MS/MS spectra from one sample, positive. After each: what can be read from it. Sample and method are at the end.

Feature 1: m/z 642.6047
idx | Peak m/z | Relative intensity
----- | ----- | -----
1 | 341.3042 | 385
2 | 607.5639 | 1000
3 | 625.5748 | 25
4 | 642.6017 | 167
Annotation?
Tentative composition C39H80NO5+. Observed at 536 s.
Fragment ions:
642.6017 = precursor
607.5639 = C39H75O4+ loss of H2O + NH3
341.3042 = C21H41O3+

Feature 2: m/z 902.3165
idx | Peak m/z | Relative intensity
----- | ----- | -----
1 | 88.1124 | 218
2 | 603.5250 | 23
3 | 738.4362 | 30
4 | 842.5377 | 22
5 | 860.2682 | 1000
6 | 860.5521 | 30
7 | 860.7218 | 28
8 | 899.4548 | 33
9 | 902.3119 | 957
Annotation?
Losses from the precursor: C3H6 to 860.2682. Low-mass fragments fit 88.1124 C5H14N+. Observed at 547 s.

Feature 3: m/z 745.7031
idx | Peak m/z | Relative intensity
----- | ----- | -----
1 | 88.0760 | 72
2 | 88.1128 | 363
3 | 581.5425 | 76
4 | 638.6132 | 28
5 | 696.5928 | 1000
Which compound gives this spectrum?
Low-mass fragments fit 88.1128 C5H14N+, 88.0760 C4H10NO+. Observed at 560 s.

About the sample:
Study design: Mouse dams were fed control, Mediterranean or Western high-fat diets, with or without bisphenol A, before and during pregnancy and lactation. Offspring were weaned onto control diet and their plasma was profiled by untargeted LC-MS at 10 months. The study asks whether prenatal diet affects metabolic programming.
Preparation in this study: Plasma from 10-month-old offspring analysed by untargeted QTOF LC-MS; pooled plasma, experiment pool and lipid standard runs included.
Run type: standard
Material: lipid standards
Project: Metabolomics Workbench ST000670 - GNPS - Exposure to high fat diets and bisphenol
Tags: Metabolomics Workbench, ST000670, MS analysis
